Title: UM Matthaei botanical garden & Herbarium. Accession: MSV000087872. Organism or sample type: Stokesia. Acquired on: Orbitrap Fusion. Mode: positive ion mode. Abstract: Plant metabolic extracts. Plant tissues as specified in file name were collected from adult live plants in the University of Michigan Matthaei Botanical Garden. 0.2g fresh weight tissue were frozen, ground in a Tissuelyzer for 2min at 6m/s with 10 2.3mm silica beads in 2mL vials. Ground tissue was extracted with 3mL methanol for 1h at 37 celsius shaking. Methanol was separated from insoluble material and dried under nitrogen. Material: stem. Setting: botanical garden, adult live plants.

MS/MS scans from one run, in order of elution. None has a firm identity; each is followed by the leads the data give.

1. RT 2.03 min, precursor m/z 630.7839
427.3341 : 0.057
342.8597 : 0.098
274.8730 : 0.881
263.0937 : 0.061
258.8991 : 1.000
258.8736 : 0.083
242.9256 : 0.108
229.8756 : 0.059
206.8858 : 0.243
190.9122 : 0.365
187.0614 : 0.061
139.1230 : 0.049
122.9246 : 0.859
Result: Reads as inorganic or metal-containing ion.

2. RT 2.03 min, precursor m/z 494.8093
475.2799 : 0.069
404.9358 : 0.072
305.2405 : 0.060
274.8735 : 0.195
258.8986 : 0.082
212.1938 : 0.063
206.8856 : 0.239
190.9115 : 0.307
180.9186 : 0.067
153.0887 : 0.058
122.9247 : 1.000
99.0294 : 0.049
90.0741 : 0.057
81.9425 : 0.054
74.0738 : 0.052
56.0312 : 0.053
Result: Reads as inorganic or metal-containing ion.

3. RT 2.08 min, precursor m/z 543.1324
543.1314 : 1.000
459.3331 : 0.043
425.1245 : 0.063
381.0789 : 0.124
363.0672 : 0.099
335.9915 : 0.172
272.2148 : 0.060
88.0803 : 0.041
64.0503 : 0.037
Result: Ion formula probably C21H28NaO15+.

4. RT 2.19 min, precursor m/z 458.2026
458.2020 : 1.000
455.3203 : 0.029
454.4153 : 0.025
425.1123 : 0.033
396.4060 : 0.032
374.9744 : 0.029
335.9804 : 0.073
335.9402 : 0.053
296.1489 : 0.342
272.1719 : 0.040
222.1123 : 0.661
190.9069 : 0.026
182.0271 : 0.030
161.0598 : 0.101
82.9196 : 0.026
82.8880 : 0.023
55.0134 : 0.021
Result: Mass differences fit C6H10O5 to 296.1489. Formula candidates: C21H32NO10+, score 0.32. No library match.

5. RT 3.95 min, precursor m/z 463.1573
463.1570 : 1.000 = C21H28NaO10+ (precursor)
425.3180 : 0.026
356.9914 : 0.023
335.8235 : 0.051
335.7890 : 0.035
299.2011 : 0.029
287.9379 : 0.026
266.0763 : 0.112 = C11H15NaO6+•
253.1944 : 0.026
205.0470 : 0.176 = C9H10NaO4+
129.0952 : 0.020
129.0546 : 0.046 = C6H9O3+
116.9179 : 0.021
85.0286 : 0.035 = C4H5O2+
83.0496 : 0.049 = C5H7O+
82.9335 : 0.024
Result: Ion formula probably C21H28NaO10+.

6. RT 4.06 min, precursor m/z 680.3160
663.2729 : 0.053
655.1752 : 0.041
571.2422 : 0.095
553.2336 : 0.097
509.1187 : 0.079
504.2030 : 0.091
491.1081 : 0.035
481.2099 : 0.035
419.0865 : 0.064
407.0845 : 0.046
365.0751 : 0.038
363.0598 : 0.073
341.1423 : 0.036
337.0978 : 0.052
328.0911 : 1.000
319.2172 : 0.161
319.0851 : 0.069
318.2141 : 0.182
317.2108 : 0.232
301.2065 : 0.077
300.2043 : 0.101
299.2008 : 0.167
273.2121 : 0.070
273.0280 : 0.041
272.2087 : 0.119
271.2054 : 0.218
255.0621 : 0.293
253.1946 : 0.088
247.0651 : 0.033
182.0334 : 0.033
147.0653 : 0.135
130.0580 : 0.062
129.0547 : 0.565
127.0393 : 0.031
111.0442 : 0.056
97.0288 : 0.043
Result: Ion formula probably C30H50NO16+. This scan alone may not settle the call.

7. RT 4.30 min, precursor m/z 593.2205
593.2205 : 0.695 = C27H38NaO13+ (precursor)
431.1680 : 0.188 = C21H28NaO8+ loss of C6H10O5
321.2429 : 0.031
303.2316 : 0.071 = C20H31O2+
285.2211 : 0.165 = C20H29O+
273.0975 : 0.137 = C12H17O7+
255.0859 : 0.324 = C12H15O6+
237.0754 : 0.072 = C12H13O5+
219.0632 : 0.024
213.0757 : 0.020
207.0653 : 0.036
205.0467 : 0.026
203.1438 : 0.023
195.0655 : 0.035
173.0443 : 0.034
151.0385 : 0.020
149.0595 : 0.024
145.0493 : 0.059 = C6H9O4+
129.0547 : 0.178 = C6H9O3+
127.0391 : 0.306 = C6H7O3+
113.0966 : 0.022
111.0443 : 1.000 = C6H7O2+
109.1015 : 0.038
109.0286 : 0.047 = C6H5O2+
101.0600 : 0.036
99.0443 : 0.047 = C5H7O2+
97.0287 : 0.076 = C5H5O2+
85.0288 : 0.030
83.0497 : 0.687 = C5H7O+
81.0339 : 0.033
69.0340 : 0.027
67.9105 : 0.020
Result: Ion formula probably C27H38NaO13+. This scan alone may not settle the call.

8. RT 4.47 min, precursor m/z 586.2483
331.1540 : 0.028
209.0807 : 1.000 = C11H13O4+
207.1019 : 0.050 = C12H15O3+
193.0858 : 0.057 = C11H13O3+
191.0702 : 0.110 = C11H11O3+
181.0858 : 0.185 = C10H13O3+
177.0545 : 0.161 = C10H9O3+
161.0598 : 0.059 = C10H9O2+
153.0910 : 0.056 = C9H13O2+
149.0599 : 0.119 = C9H9O2+
121.0648 : 0.024
93.0339 : 0.032
Result: Tentatively Citrusin B, COc1cc(C(O)C(CO)Oc2c(OC)cc(C=CCO)cc2OC)ccc1OC1OC(CO)C(O)C(O)C1O or a related isomer (C27H36O13, [M+NH4]+).
Candidates for C27H36O13 [M+NH4]+, with the chance of each: Citrusin B, COc1cc(C(O)C(CO)Oc2c(OC)cc(C=CCO)cc2OC)ccc1OC1OC(CO)C(O)C(O)C1O (30%); Guaiacylglycerol beta-sinapyl ether 7-O-glucoside, COc1cc(C(OC2OC(CO)C(O)C(O)C2O)C(CO)Oc2c(OC)cc(C=CCO)cc2OC)ccc1O (11%); COc1cc(C(O)C(CO)Oc2c(OC)cc(C=CCOC3OC(CO)C(O)C(O)C3O)cc2OC)ccc1O (3%); not listed (56%)

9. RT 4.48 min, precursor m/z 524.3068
524.3058 : 0.061 = C24H46NO11+ (precursor)
506.2956 : 0.135 = C24H44NO10+ loss of H2O
488.2863 : 0.032
470.2747 : 0.026
386.2574 : 0.031
377.1133 : 0.022
344.2429 : 1.000 = C18H34NO5+ loss of C6H12O6
335.8245 : 0.044
335.7850 : 0.052
326.2327 : 0.349 = C18H32NO4+ loss of C6H14O7
309.2059 : 0.057
308.2226 : 0.142
291.1951 : 0.129
290.2110 : 0.047
273.1847 : 0.027
255.1725 : 0.027
249.1871 : 0.029
201.1633 : 0.030
131.0854 : 0.031
121.0645 : 0.025
102.0562 : 0.027
95.0856 : 0.021
85.0290 : 0.056 = C4H5O2+
82.9260 : 0.026
72.0449 : 0.023
60.0452 : 0.240 = C2H6NO+
Result: C24H46NO11+; most likely C24H45NO11 as [M+H]+. No structure assigned. Likely class: Fatty Acyls.

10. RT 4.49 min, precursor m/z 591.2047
591.2043 : 1.000 = C27H36NaO13+ (precursor)
509.0691 : 0.014
429.1515 : 0.138 = C21H26NaO8+ loss of C6H10O5
381.1154 : 0.039 = C16H22NaO9+
365.1210 : 0.113 = C16H22NaO8+
363.1045 : 0.023 = C16H20NaO8+
351.1044 : 0.143 = C15H20NaO8+
337.0899 : 0.015 = C14H18NaO8+
232.0703 : 0.145 = C11H13NaO4+•
219.0618 : 0.040
175.0364 : 0.034 = C8H8NaO3+
162.8709 : 0.012
144.1362 : 0.012
93.0900 : 0.010
91.0272 : 0.012
Result: Tentatively Citrusin B, COc1cc(C(O)C(CO)Oc2c(OC)cc(C=CCO)cc2OC)ccc1OC1OC(CO)C(O)C(O)C1O or a related isomer (C27H36O13, [M+Na]+). Likely class: Lignan glycosides.
Candidates for C27H36O13 [M+Na]+, with the chance of each: Citrusin B, COc1cc(C(O)C(CO)Oc2c(OC)cc(C=CCO)cc2OC)ccc1OC1OC(CO)C(O)C(O)C1O (61%); not listed (39%)

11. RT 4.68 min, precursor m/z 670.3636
652.3522 : 0.126 = C30H54NO14+ loss of H2O
490.2996 : 0.160 = C24H44NO9+ loss of C6H12O6
472.2910 : 0.055 = C24H42NO8+ loss of C6H14O7
454.2792 : 0.050
436.2706 : 0.035
370.2598 : 0.068 = C20H36NO5+
352.2478 : 0.021
328.2478 : 1.000 = C18H34NO4+
310.2373 : 0.578 = C18H32NO3+
293.2111 : 0.040
292.2274 : 0.135 = C18H30NO2+
275.2004 : 0.130 = C18H27O2+
274.2169 : 0.026
257.1897 : 0.049 = C18H25O+
251.2008 : 0.021
204.0866 : 0.022
145.0495 : 0.124 = C6H9O4+
133.1015 : 0.020
127.0390 : 0.062 = C6H7O3+
97.0287 : 0.038
85.0289 : 0.163 = C4H5O2+
72.0449 : 0.023
60.0451 : 0.166 = C2H6NO+
Result: Tentatively O=C(CCCCCCCCCC1NC(CO)C(O)C1OC1OC(CO)C(O)C(O)C1O)CCCOC1OC(CO)C(O)C(O)C1O or a related isomer (C30H55NO15, [M+H]+).
Candidates for C30H55NO15 [M+H]+, with the chance of each: O=C(CCCCCCCCCC1NC(CO)C(O)C1OC1OC(CO)C(O)C(O)C1O)CCCOC1OC(CO)C(O)C(O)C1O (17%); not listed (83%)

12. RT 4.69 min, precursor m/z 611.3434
470.3982 : 0.044
465.2847 : 0.161 = C26H41O7+ loss of C6H10O4
429.2642 : 0.047 = C26H37O5+ loss of C6H14O6
355.0718 : 0.052
345.2479 : 0.044
311.9691 : 0.040
309.1167 : 0.048
303.2318 : 1.000 = C20H31O2+
303.0497 : 0.060 = C15H11O7+
285.2208 : 0.323 = C20H29O+
280.0527 : 0.043
273.2210 : 0.162 = C19H29O+
267.2088 : 0.088
255.2094 : 0.048
227.1780 : 0.049
224.8021 : 0.043
205.8502 : 0.038
189.1283 : 0.070 = C13H17O+
147.0654 : 0.292 = C6H11O4+
145.0496 : 0.052 = C6H9O4+
129.0546 : 0.574 = C6H9O3+
127.0394 : 0.072 = C6H7O3+
111.0439 : 0.093 = C6H7O2+
109.1011 : 0.086 = C8H13+
97.0283 : 0.068 = C5H5O2+
95.0857 : 0.062 = C7H11+
85.0289 : 0.660 = C4H5O2+
83.0497 : 0.132 = C5H7O+
81.0704 : 0.041 = C6H9+
75.0450 : 0.055 = C3H7O2+
71.0497 : 0.185 = C4H7O+
62.9580 : 0.031
Result: C32H51O11+; most likely C32H50O11 as [M+H]+. No structure assigned.
Candidates for C32H50O11 [M+H]+, with the chance of each: linifolioside, C=CC1(C)C=C2C(=O)CC3C(C)(C)C(OC4OC(CO)C(O)C(O)C4OC4OC(C)C(O)C(O)C4O)CCC3(C)C2CC1 (13%); CC1=C(CCc2ccoc2)C2(C)CCC(OC3OC(CO)C(O)C(O)C3OC3OC(C)C(O)C(O)C3O)C(C)(C)C2CC1 (7%); not listed (80%)

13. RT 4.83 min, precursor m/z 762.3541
386.9449 : 0.024
333.2057 : 1.000 = C20H29O4+
315.1952 : 0.235 = C20H27O3+
298.2891 : 0.023
297.1849 : 0.047 = C20H25O2+
294.1742 : 0.023
287.2004 : 0.477 = C19H27O2+
269.1900 : 0.637 = C19H25O+
231.0503 : 0.086 = C9H11O7+
229.2609 : 0.021
227.1799 : 0.026
213.0390 : 0.037
187.1116 : 0.028
159.0299 : 0.031
145.0498 : 0.067 = C6H9O4+
145.0390 : 0.025
129.0549 : 0.026
127.0390 : 0.102 = C6H7O3+
117.1308 : 0.021
111.0442 : 0.053 = C6H7O2+
109.0285 : 0.060 = C6H5O2+
105.0186 : 0.065 = C3H5O4+
97.0285 : 0.034
85.0290 : 0.089 = C4H5O2+
71.0496 : 0.040
66.8973 : 0.020
Result: Ion formula probably C35H56NO17+. This ion alone may not settle the call.

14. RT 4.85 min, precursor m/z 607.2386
427.1732 : 0.156
415.1721 : 0.142
382.4713 : 0.059
353.1371 : 0.339 = C21H21O5+
352.1304 : 0.363 = C21H20O5+•
341.1756 : 0.108 = C21H25O4+
341.1382 : 1.000 = C20H21O5+
340.1311 : 0.397 = C20H20O5+•
339.1237 : 0.089 = C20H19O5+
338.1138 : 0.198 = C20H18O5+•
326.1141 : 0.321 = C19H18O5+•
324.9890 : 0.065
321.1114 : 0.428 = C20H17O4+
309.1124 : 0.454 = C19H17O4+
299.2010 : 0.161 = C20H27O2+
289.0879 : 0.066
281.1183 : 0.102 = C18H17O3+
276.9808 : 0.060
267.1232 : 0.154 = C14H19O5+
201.0918 : 0.095 = C13H13O2+
199.0755 : 0.154 = C13H11O2+
193.0856 : 0.261 = C11H13O3+
191.0701 : 0.264 = C11H11O3+
187.0757 : 0.262 = C12H11O2+
175.0753 : 0.840 = C11H11O2+
167.0703 : 0.914 = C9H11O3+
161.0599 : 0.141 = C10H9O2+
155.0697 : 0.094 = C8H11O3+
129.0547 : 0.082 = C6H9O3+
120.9648 : 0.058
91.8631 : 0.054
85.0289 : 0.224 = C4H5O2+
69.0341 : 0.075 = C4H5O+
57.0342 : 0.053 = C3H5O+
Result: Tentatively Woorenoside II, COc1cc(C2Oc3c(OC)cc(C=CCOC4OC(CO)C(O)C(O)C4O)cc3C2COC(C)=O)cc(OC)c1OC or a related isomer (C30H38O13, [M+H]+). Likely class: 2-arylbenzofuran flavonoids.

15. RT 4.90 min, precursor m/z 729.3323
547.2552 : 0.039
519.2614 : 0.055 = C28H39O9+
463.2693 : 0.047 = C26H39O7+
445.2590 : 0.131 = C26H37O6+
417.2617 : 0.044
399.2493 : 0.045
359.0968 : 0.066 = C15H19O10+
341.0897 : 0.054
339.1234 : 0.064 = C20H19O5+
335.8693 : 0.043
335.2212 : 0.087 = C20H31O4+
317.2108 : 1.000 = C20H29O3+
315.1060 : 0.039
301.2169 : 0.072 = C20H29O2+
299.2002 : 0.863 = C20H27O2+
281.1902 : 0.057 = C20H25O+
271.2054 : 0.662 = C19H27O+
255.2097 : 0.072 = C19H27+
255.0873 : 0.055 = C12H15O6+
253.1950 : 0.349 = C19H25+
249.0604 : 0.041 = C9H13O8+
237.0755 : 0.118 = C12H13O5+
231.0504 : 0.171 = C9H11O7+
213.0396 : 0.074 = C9H9O6+
189.0392 : 0.040 = C7H9O6+
145.0495 : 0.159 = C6H9O4+
129.0547 : 0.091 = C6H9O3+
127.0391 : 0.384 = C6H7O3+
111.0443 : 0.062 = C6H7O2+
109.0288 : 0.214 = C6H5O2+
105.0185 : 0.189 = C3H5O4+
99.0443 : 0.042 = C5H7O2+
97.0288 : 0.064 = C5H5O2+
85.0290 : 0.289 = C4H5O2+
83.0497 : 0.043 = C5H7O+
81.0340 : 0.051 = C5H5O+
Result: Ion formula probably C35H53O16+.
Candidates for C35H52O16 [M+H]+, with the chance of each: C=C1CC23CCC4C(C)(C(=O)OC5OC(COC(=O)CC(=O)O)C(O)C(O)C5O)CCCC4(C)C2CCC1(OC1OC(CO)C(O)C(O)C1O)C3 (20%); not listed (80%)

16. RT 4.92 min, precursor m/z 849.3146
849.3131 : 1.000 = C39H54NaO19+ (precursor)
696.6411 : 0.053
687.2610 : 0.283 = C33H44NaO14+ loss of C6H10O5
621.2134 : 0.173 = C28H38NaO14+
607.1961 : 0.056
578.8557 : 0.049
529.9559 : 0.050
515.3663 : 0.059
473.1788 : 0.070
459.1663 : 0.049 = C24H27O9+
395.1312 : 0.121 = C17H24NaO9+
381.1152 : 0.103 = C16H22NaO9+
247.0924 : 0.059
205.0473 : 0.193 = C9H10NaO4+
110.0412 : 0.057
Result: C39H54NaO19+; most likely C39H54O19 as [M+Na]+. No structure assigned.
